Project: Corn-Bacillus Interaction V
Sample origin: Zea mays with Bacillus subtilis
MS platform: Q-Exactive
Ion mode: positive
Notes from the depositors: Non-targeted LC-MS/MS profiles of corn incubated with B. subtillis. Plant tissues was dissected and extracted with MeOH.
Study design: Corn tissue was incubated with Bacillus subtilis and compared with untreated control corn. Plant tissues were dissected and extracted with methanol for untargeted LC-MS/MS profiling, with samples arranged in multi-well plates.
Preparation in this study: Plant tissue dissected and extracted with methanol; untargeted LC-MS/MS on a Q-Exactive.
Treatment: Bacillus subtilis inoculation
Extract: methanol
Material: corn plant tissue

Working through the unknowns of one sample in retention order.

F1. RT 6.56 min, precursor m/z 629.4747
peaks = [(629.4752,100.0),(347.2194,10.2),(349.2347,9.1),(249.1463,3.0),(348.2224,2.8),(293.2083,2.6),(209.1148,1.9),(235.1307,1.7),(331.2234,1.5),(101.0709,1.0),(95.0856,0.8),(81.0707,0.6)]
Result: Best ion formula, uncertain: C37H66NaO6+. Confidence 0.65.
Fragment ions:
- 629.4752 C37H66NaO6+ precursor
- 349.2347 C19H34NaO4+
- 331.2234 C19H32NaO3+
- 293.2083 C16H30NaO3+
- 249.1463 C13H22NaO3+
- 235.1307 C12H20NaO3+
- 209.1148 C10H18NaO3+
- 95.0856 C7H11+
- 81.0707 C6H9+

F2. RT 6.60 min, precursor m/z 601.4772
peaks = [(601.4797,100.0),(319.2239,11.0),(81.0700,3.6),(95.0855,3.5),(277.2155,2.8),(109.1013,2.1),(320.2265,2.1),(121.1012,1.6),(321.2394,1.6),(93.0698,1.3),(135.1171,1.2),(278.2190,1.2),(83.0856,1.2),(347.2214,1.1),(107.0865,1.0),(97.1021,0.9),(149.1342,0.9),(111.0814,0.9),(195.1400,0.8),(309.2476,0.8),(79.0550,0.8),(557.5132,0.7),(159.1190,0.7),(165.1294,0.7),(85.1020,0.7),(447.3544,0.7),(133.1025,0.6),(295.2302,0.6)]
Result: Best ion formula, uncertain: C36H66NaO5+. This scan alone may not settle the call. Confidence 0.66.
Fragment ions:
- 601.4797 C36H66NaO5+ precursor
- 347.2214 C19H32NaO4+
- 321.2394 C18H34NaO3+
- 319.2239 C18H32NaO3+
- 135.1171 C10H15+
- 121.1012 C9H13+
- 111.0814 C7H11O+
- 109.1013 C8H13+
- 107.0865 C8H11+
- 97.1021 C7H13+
- 95.0855 C7H11+
- 93.0698 C7H9+
- 85.1020 C6H13+
- 83.0856 C6H11+
- 81.0700 C6H9+
- 79.0550 C6H7+

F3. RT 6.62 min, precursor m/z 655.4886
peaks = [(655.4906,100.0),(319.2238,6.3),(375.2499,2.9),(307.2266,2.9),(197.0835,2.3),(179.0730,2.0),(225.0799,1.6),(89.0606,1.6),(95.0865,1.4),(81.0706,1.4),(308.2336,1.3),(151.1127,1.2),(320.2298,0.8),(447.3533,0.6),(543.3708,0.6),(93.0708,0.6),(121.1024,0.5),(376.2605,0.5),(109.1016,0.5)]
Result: Best ion formula, uncertain: C39H68NaO6+. This scan alone may not settle the call. Confidence 0.72.
Fragment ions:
- 655.4906 C39H68NaO6+ precursor
- 375.2499 C21H36NaO4+
- 319.2238 C18H32NaO3+
- 151.1127 C10H15O+
- 109.1016 C8H13+
- 95.0865 C7H11+
- 93.0708 C7H9+
- 81.0706 C6H9+

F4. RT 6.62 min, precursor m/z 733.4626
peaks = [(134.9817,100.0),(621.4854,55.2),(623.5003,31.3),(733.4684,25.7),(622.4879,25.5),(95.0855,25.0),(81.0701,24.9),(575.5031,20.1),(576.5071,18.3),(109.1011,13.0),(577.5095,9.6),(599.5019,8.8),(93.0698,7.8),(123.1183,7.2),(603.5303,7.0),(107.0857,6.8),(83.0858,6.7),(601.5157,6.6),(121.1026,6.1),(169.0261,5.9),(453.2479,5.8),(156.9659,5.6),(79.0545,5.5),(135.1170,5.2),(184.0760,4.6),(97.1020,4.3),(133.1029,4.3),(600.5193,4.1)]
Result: Small ions: 135.1170 C10H15+, 109.1011 C8H13+, 107.0857 C8H11+, 95.0855 C7H11+, 93.0698 C7H9+, 83.0858 C6H11+, 81.0701 C6H9+, 79.0545 C6H7+.

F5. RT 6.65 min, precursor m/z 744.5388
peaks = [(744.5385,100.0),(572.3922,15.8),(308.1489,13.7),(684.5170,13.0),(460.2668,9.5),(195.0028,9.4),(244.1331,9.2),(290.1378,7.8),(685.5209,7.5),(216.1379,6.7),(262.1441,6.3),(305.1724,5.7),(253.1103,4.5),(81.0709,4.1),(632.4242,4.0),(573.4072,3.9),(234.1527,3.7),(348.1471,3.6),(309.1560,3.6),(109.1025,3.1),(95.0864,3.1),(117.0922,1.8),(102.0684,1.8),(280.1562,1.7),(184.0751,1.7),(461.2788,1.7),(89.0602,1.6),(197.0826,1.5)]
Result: Neutral losses: C2H4O2 to 684.5170. Small ions: 117.0922 C6H13O2+, 95.0864 C7H11+, 89.0602 C4H9O2+, 81.0709 C6H9+.

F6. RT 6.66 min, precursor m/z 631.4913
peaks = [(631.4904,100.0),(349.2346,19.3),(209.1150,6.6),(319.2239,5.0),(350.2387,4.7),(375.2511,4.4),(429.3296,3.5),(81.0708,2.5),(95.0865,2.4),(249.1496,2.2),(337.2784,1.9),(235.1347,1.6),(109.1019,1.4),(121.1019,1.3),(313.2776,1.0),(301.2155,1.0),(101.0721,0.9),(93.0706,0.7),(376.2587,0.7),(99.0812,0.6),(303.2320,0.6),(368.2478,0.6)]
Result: Best ion formula, uncertain: C37H68NaO6+.
Fragment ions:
- 631.4904 C37H68NaO6+ precursor
- 375.2511 C21H36NaO4+
- 349.2346 C19H34NaO4+
- 319.2239 C18H32NaO3+
- 249.1496 C15H21O3+
- 209.1150 C10H18NaO3+
- 121.1019 C9H13+
- 109.1019 C8H13+
- 95.0865 C7H11+
- 81.0708 C6H9+

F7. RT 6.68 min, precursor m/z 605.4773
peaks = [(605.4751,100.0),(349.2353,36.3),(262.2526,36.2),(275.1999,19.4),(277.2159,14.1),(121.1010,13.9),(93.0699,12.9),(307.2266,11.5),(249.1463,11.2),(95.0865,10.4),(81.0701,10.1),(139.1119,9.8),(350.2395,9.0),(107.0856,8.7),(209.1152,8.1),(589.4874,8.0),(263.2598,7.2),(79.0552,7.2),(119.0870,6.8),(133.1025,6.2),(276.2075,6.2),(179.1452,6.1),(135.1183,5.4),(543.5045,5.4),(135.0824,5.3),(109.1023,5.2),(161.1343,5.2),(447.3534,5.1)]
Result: Best ion formula, uncertain: C35H66NaO6+. This scan alone may not settle the call. Confidence 0.66.
Fragment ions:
- 605.4751 C35H66NaO6+ precursor
- 349.2353 C19H34NaO4+
- 277.2159 C18H29O2+
- 249.1463 C13H22NaO3+
- 209.1152 C10H18NaO3+
- 139.1119 C9H15O+
- 121.1010 C9H13+
- 109.1023 C8H13+
- 107.0856 C8H11+
- 95.0865 C7H11+
- 93.0699 C7H9+
- 81.0701 C6H9+
- 79.0552 C6H7+

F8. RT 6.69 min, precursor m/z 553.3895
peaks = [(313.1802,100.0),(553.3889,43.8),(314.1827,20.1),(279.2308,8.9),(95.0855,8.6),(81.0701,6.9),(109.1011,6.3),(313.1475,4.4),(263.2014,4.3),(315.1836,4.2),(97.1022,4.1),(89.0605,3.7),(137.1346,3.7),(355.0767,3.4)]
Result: Best ion formula, uncertain: C30H58NaO5S+. This scan alone may not settle the call. Confidence 0.69.
Fragment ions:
- 553.3889 C30H58NaO5S+ precursor
- 313.1802 C15H30NaO3S+
- 263.2014 C17H27O2+
- 109.1011 C8H13+
- 97.1022 C7H13+
- 95.0855 C7H11+
- 81.0701 C6H9+
Structure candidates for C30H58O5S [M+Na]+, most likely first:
- Didodecyl 3,3'-sulphinylbispropionate, CCCCCCCCCCCCOC(=O)CC[S+]([O-])CCC(=O)OCCCCCCCCCCCC (0.24)
- other (0.76)
